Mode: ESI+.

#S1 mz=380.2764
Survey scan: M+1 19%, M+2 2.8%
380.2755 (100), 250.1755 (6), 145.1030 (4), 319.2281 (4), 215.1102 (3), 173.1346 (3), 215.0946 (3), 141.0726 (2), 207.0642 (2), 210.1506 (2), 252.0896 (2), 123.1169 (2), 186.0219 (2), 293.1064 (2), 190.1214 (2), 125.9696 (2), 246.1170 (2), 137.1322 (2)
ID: By mass alone: 123.1169 C9H15+. Retention 436 s. Collision energy 15.

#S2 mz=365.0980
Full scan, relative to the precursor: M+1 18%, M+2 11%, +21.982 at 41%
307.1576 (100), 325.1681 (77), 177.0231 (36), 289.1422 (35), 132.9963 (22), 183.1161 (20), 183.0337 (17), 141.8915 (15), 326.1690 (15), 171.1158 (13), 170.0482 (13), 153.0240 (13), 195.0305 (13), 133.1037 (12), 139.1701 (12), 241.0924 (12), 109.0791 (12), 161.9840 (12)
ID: Unknown. Retention 449 s. Collision energy 15.

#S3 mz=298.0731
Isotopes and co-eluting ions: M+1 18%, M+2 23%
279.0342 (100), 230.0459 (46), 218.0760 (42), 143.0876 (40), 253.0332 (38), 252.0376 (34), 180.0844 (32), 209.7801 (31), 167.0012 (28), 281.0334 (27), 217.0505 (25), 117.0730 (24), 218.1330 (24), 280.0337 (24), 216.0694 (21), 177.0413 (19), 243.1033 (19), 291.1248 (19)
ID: Formula candidates: C13H16NO5S+, score 0.20. Retention 450 s. Collision energy 15.

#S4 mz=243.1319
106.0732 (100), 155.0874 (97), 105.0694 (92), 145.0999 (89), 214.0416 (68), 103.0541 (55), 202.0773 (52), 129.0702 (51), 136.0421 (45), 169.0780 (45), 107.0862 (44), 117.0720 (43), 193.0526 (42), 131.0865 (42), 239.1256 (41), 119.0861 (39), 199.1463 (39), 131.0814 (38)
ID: Unknown. The spectrum may be mixed. Retention 462 s. Collision energy 15.

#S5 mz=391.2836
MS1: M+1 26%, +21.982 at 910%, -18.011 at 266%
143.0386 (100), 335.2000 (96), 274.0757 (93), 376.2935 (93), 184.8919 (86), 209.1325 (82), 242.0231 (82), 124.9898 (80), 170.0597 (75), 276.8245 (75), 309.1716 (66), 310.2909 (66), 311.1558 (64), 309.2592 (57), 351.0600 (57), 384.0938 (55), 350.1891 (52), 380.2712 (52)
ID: Ion formula probably C24H39O4+. Another ion of the same compound would help confirm this. Some main peaks are unassigned, so the spectrum may be mixed. Retention 466 s. Collision energy 15.

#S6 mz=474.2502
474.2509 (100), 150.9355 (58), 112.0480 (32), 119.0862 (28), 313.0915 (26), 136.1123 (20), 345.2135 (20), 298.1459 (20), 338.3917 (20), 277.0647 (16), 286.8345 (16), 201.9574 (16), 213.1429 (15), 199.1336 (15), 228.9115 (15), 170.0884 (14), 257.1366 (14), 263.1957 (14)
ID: By mass alone: 136.1123 C9H14N+, 119.0862 C9H11+. The spectrum may be mixed. Retention 470 s. Collision energy 15.

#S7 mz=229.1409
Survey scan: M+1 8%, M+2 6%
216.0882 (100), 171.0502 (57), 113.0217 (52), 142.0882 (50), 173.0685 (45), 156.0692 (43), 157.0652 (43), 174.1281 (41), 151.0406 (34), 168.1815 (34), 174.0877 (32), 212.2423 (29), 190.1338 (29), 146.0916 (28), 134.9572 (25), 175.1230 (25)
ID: By mass alone: 146.0916 C5H12N3O2+. Retention 490 s. Collision energy 15.

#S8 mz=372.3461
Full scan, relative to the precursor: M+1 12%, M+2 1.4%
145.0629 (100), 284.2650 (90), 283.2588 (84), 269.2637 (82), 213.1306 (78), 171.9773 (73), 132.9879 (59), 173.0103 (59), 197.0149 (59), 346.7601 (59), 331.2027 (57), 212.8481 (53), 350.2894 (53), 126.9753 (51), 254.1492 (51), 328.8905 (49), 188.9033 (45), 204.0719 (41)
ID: Ion formula probably C22H46NO3+. This scan alone may not settle the call. Some main peaks are unassigned, so the spectrum may be mixed. Retention 493 s. Collision energy 15.

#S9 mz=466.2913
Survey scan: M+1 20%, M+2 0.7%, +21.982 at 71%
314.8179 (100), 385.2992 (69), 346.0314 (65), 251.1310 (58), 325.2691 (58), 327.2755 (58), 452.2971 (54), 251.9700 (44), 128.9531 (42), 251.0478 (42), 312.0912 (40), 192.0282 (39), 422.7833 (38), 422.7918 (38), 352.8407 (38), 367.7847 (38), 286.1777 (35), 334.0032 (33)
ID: The ion is C22H45NO7P+. This scan alone may not settle the call. Some main peaks are unassigned, so the spectrum may be mixed. Retention 505 s. Collision energy 15.

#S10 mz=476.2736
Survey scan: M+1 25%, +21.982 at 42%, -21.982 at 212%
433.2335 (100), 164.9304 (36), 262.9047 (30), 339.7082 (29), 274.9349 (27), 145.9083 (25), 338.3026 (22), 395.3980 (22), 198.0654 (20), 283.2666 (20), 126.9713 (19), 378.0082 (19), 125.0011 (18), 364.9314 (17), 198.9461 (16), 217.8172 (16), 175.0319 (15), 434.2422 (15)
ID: The ion is C21H44NNaO7P+. Another ion of the same compound would help confirm this. Retention 519 s. Collision energy 15.

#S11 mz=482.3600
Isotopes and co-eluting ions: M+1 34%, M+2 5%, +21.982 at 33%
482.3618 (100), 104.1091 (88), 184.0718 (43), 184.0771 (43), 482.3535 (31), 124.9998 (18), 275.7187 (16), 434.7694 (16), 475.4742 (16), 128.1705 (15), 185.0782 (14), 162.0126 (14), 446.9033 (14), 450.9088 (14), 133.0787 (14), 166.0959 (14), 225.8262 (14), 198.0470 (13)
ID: The ion is C24H53NO6P+. This scan alone may not settle the call. Some main peaks are unassigned, so the spectrum may be mixed. Retention 528 s. Collision energy 15.

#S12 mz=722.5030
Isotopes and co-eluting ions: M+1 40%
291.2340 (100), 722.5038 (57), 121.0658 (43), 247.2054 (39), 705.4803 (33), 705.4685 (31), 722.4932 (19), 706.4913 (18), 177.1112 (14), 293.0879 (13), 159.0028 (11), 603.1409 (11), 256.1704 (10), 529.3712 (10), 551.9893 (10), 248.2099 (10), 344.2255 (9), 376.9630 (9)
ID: Precursor loses NH3 to 705.4803. By mass alone: 121.0658 C8H9O+. Retention 538 s. Collision energy 15.

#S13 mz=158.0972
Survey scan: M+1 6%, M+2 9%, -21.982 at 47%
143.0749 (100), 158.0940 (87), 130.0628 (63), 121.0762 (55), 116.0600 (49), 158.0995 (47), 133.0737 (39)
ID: Ion formula probably C11H12N+. May be an in-source fragment. Some main peaks are unassigned, so the spectrum may be mixed. Retention 603 s. Collision energy 15.

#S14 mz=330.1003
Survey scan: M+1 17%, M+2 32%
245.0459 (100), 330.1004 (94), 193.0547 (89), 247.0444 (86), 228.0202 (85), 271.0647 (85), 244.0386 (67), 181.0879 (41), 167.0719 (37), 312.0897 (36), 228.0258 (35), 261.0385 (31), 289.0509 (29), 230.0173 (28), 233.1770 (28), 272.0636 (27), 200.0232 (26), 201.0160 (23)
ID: Precursor loses H2O to 312.0897. Formula candidates: C14H20NO6S+, score 0.38. Retention 631 s. Collision energy 15.

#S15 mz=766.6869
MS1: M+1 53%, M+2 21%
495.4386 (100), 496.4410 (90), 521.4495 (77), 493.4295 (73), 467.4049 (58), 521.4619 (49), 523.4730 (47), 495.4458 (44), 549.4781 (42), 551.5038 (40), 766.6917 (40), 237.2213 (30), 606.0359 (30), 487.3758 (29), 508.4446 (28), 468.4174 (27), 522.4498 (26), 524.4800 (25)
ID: Ion formula probably C47H92NO6+. Likely class: Glycerolipids. (p = 0.82). Retention 634 s. Collision energy 15.
Peak formulas, by exact mass: m/z 237.2213 C16H29O+; m/z 493.4295 C31H57O4+; m/z 495.4386 C31H59O4+; m/z 522.4498 C32H60NO4+; m/z 523.4730 C33H63O4+; m/z 551.5038 C35H67O4+; m/z 766.6917 C47H92NO6+ precursor

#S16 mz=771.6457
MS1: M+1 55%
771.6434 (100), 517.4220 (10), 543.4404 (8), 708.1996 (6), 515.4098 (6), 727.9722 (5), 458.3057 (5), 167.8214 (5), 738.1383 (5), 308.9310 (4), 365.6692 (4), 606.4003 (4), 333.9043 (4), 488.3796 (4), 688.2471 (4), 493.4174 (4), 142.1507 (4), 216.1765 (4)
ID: Ion formula probably C47H88NaO6+. Another ion of the same compound would help confirm this. Retention 688 s. Collision energy 15.

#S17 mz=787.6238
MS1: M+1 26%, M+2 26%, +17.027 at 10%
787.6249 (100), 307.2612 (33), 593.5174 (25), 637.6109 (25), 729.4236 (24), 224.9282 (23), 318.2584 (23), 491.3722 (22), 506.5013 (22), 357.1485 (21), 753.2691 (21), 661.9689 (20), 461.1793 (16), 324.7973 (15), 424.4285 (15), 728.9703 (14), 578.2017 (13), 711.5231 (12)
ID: Ion formula probably C47H88KO6+. Another ion of the same compound would help confirm this. Retention 711 s. Collision energy 15.

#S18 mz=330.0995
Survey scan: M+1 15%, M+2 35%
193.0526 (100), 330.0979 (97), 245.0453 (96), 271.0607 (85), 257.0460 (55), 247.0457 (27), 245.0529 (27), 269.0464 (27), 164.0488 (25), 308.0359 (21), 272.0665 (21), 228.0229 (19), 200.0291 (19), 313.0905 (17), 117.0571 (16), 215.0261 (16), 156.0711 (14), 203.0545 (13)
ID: No confident match or formula. Retention 733 s. Collision energy 15.

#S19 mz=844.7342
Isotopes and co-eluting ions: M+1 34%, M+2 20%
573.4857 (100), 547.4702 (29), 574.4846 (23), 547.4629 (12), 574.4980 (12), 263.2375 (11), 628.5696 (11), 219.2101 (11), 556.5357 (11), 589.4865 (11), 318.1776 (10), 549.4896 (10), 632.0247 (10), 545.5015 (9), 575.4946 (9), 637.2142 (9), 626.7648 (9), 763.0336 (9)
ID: Ion formula probably C53H98NO6+. Likely class: Glycerolipids. (p = 0.85). Retention 751 s. Collision energy 15.
Peak formulas, by exact mass: m/z 219.2101 C16H27+; m/z 263.2375 C18H31O+; m/z 547.4702 C35H63O4+; m/z 549.4896 C35H65O4+; m/z 573.4857 C37H65O4+; m/z 574.4846 C36H64NO4+; m/z 589.4865 C37H65O5+; m/z 628.5696 C41H74NO3+

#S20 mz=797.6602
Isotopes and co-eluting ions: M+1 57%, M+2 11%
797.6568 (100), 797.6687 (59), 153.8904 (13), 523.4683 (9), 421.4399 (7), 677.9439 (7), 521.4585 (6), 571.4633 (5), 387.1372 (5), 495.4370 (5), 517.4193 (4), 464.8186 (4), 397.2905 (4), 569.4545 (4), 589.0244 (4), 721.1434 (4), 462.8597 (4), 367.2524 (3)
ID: Ion formula probably C49H90NaO6+. Another ion of the same compound would help confirm this. Retention 768 s. Collision energy 15.

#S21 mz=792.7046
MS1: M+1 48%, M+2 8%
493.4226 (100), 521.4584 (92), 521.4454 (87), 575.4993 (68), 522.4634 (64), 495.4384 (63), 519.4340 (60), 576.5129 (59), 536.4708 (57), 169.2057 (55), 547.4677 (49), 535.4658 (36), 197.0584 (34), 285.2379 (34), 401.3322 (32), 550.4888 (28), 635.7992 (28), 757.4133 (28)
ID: The ion is C49H94NO6+. Retention 771 s. Collision energy 15.

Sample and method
MS platform: Waters SYNAPT G2-S
